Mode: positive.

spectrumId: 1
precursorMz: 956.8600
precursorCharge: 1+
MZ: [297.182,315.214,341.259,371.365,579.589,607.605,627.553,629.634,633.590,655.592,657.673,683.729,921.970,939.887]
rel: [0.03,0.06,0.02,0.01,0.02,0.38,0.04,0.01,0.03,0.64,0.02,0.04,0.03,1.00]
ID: Tentative composition C61H114NO6+. A better scan would help confirm this. Elutes at 71.3 min.

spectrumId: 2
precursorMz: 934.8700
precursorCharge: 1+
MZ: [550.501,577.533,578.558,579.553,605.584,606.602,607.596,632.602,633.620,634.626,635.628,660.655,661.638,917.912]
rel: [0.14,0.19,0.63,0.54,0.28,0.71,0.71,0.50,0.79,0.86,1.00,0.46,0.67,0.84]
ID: Tentative composition C59H116NO6+. A better scan would help confirm this. Elutes at 71.4 min.

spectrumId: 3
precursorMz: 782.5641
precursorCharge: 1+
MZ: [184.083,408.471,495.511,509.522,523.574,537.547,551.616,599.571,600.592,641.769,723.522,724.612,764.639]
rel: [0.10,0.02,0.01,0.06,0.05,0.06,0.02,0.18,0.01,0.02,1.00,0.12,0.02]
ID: Tentative composition C44H81NO8P+. Elutes at 90.1 min.

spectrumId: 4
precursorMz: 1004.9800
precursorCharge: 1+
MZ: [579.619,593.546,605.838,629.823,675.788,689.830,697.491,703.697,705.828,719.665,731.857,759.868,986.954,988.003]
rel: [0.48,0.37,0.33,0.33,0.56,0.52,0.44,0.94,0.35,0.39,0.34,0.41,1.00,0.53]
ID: Tentative composition C65H128NO5+. The selected precursor is its M+2 isotope peak. Elutes at 76.5 min.

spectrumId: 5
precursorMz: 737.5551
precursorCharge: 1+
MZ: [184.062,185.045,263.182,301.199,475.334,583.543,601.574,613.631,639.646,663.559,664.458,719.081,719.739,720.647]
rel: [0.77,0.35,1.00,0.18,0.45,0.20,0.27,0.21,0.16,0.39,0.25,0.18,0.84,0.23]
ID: Tentative composition C42H78N2O6P+. A better scan would help confirm this. Elutes at 68.8 min.

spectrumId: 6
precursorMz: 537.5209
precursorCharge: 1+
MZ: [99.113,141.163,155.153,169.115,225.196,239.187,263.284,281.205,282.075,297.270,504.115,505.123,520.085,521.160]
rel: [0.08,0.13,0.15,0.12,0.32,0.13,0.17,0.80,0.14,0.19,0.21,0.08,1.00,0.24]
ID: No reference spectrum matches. No confident formula. By mass alone: 155.153 C9H19N2+, 141.163 C10H21+. Elutes at 69.4 min.

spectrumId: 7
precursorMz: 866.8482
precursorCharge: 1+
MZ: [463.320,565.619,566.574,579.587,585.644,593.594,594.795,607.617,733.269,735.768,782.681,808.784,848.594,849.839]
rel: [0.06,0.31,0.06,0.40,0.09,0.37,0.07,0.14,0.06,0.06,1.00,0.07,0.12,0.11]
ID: Tentative composition C55H112NO5+. Elutes at 75.8 min.

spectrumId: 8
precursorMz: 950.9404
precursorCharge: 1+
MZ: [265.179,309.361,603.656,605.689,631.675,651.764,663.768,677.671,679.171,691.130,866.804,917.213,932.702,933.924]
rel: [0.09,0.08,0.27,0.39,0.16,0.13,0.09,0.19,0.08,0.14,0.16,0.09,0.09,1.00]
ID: Tentative composition C61H124NO5+. Elutes at 79.9 min.

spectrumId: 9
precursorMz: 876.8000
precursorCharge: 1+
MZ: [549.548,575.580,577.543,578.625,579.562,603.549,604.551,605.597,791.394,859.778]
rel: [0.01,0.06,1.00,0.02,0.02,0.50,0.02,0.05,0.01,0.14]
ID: Tentative composition C55H106NO6+. A better scan would help confirm this. Elutes at 87.8 min.

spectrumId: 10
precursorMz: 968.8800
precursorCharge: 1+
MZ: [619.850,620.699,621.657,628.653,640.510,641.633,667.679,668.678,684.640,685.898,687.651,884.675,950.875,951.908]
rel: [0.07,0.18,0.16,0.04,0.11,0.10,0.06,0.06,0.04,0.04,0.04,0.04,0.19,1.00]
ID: Tentative composition C59H118NO8+. Much of the strong signal is not assigned to this ion. Elutes at 72.0 min.

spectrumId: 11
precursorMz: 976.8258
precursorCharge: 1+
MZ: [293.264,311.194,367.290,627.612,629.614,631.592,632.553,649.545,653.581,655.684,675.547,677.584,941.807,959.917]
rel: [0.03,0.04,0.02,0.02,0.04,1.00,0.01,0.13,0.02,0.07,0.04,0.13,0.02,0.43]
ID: Tentative composition C63H110NO6+. Elutes at 68.3 min.

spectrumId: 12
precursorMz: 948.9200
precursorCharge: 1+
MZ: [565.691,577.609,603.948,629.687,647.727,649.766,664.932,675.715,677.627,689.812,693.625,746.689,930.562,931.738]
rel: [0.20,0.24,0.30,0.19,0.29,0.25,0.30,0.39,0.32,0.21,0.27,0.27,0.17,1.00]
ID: Tentative composition C61H120NO5+. The selected precursor is its M+2 isotope peak. Elutes at 74.3 min.

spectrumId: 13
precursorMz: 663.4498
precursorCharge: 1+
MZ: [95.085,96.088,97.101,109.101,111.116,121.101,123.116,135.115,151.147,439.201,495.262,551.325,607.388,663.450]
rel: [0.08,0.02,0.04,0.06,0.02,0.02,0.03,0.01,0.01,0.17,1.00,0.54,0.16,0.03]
assignment: ["C7H11+",null,"C7H13+","C8H13+",null,null,null,null,null,"C26H32O4P+","C30H40O4P+ (loss of C12H24)","C34H48O4P+ (loss of C8H16)","C38H56O4P+ (loss of C4H8)","precursor"]
ID: Likely Tris(2,4-di-tert-butylphenyl)phosphate, CC(C)(C)c1ccc(OP(=O)(Oc2ccc(C(C)(C)C)cc2C(C)(C)C)Oc2ccc(C(C)(C)C)cc2C(C)(C)C)c(C(C)(C)C)c1 or a close isomer (C42H63O4P, [M+H]+). Elutes at 72.7 min.
Ranked candidates for C42H63O4P [M+H]+: Tris(2,4-di-tert-butylphenyl)phosphate, CC(C)(C)c1ccc(OP(=O)(Oc2ccc(C(C)(C)C)cc2C(C)(C)C)Oc2ccc(C(C)(C)C)cc2C(C)(C)C)c(C(C)(C)C)c1 0.43; tris(3,5-ditert-butylphenyl) phosphate, CC(C)(C)c1cc(OP(=O)(Oc2cc(C(C)(C)C)cc(C(C)(C)C)c2)Oc2cc(C(C)(C)C)cc(C(C)(C)C)c2)cc(C(C)(C)C)c1 0.04; other 0.53

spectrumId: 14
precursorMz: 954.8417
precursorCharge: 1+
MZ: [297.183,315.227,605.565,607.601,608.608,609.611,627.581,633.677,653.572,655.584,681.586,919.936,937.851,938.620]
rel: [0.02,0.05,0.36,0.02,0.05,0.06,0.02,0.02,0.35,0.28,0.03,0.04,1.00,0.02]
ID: Tentative composition C61H112NO6+. Elutes at 69.9 min.

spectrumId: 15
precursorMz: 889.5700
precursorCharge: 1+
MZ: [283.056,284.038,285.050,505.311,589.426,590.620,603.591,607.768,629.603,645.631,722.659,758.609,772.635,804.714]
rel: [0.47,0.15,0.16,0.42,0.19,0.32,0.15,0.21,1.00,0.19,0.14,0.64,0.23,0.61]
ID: Tentative composition C47H86O13P+. This ion alone may not settle the call. Elutes at 88.9 min.

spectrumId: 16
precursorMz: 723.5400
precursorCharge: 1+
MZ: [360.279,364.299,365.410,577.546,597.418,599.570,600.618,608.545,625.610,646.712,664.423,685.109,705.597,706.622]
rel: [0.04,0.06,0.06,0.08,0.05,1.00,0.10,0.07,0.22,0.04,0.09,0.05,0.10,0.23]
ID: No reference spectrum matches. Tentative formulas, best first: C41H76N2O6P+, score 0.12. Elutes at 89.3 min.

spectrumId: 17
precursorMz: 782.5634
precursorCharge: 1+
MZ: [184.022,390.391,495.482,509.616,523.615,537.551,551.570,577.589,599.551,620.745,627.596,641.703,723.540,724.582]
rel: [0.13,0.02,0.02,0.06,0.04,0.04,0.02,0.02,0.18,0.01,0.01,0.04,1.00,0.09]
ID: Ion formula C42H82NNaO8P+; adduct and structure open. A better scan would help confirm this. Much of the strong signal is not assigned to this ion. Elutes at 78.7 min.

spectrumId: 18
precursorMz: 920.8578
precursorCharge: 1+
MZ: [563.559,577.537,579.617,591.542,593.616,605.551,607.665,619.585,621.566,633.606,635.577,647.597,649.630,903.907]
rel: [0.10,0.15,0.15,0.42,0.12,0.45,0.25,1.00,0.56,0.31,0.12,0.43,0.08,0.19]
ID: Ion formula C58H114NO6+; adduct and structure open. Elutes at 72.6 min.

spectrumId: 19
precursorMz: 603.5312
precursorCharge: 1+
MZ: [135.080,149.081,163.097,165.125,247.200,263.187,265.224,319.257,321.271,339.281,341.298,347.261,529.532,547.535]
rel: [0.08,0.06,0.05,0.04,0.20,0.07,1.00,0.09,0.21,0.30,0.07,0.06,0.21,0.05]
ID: Tentative composition C39H71O4+. Much of the strong signal is not assigned to this ion. Elutes at 69.3 min.

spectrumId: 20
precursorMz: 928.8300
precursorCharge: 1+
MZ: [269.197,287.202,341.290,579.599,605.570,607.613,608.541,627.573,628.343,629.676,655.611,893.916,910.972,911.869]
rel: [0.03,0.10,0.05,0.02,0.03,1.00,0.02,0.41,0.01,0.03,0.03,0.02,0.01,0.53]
assignment: [null,null,null,null,null,"C44H79+",null,null,null,null,null,null,null,null]
ID: Tentative composition C59H110NO6+. Elutes at 70.6 min.

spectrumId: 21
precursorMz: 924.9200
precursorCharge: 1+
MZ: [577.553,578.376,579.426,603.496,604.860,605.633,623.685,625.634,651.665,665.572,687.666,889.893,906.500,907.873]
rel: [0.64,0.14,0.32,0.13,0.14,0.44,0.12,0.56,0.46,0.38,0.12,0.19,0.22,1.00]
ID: Tentative composition C59H120NO5+. The selected precursor is its M+2 isotope peak. Elutes at 77.3 min.

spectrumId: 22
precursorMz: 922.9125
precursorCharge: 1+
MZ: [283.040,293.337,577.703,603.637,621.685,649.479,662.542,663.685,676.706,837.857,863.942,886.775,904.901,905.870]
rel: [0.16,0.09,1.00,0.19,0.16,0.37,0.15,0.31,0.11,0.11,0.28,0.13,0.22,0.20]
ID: Tentative composition C59H120NO5+. Elutes at 79.2 min.

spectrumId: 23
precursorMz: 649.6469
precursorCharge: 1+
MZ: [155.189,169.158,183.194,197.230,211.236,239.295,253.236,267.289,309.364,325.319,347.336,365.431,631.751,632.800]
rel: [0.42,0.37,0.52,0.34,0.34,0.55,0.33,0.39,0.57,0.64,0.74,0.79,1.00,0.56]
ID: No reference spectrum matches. No confident formula. By mass alone: 169.158 C11H21O+. Elutes at 78.0 min.

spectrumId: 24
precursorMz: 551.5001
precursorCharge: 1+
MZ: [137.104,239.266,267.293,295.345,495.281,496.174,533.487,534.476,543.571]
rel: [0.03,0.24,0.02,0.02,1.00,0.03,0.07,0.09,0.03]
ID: Ion formula C35H67O4+; adduct and structure open. A better scan would help confirm this. Elutes at 77.6 min.

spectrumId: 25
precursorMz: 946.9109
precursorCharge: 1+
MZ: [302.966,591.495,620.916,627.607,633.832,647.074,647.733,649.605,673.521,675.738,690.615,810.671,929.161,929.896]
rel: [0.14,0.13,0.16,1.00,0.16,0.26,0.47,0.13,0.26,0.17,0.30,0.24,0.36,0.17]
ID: Tentative composition C61H120NO5+. A better scan would help confirm this. Elutes at 75.3 min.

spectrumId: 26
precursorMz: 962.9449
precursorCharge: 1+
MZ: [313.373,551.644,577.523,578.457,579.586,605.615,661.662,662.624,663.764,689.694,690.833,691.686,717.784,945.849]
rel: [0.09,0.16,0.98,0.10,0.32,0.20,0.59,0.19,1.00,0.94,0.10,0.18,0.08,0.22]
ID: Tentative composition C62H124NO5+. A better scan would help confirm this. Elutes at 76.5 min.

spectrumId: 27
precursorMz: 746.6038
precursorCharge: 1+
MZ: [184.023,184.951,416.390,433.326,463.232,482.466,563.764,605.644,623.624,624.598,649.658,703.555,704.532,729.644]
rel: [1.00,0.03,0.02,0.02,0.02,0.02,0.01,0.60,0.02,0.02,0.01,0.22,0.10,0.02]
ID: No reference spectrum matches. Tentative formulas, best first: C42H85NO7P+, score 0.16. Elutes at 89.4 min.

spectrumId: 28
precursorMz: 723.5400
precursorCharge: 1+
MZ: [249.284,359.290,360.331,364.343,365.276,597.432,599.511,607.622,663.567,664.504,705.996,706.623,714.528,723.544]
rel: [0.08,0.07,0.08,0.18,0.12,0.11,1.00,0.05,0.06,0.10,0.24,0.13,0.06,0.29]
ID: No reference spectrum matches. Tentative formulas, best first: C41H76N2O6P+, score 0.12. Elutes at 83.9 min.

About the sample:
Organism: Homo sapiens
MS platform: LTQ Orbitrap Velos
Preparation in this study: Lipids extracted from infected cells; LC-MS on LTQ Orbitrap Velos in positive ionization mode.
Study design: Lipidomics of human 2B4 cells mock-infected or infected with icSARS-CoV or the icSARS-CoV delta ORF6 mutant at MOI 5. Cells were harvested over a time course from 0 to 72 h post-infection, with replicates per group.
Treatment: icSARS-CoV infection
Time: 48 h post-infection
Strain: 2B4
Material: cells
Dose: MOI 5
Method: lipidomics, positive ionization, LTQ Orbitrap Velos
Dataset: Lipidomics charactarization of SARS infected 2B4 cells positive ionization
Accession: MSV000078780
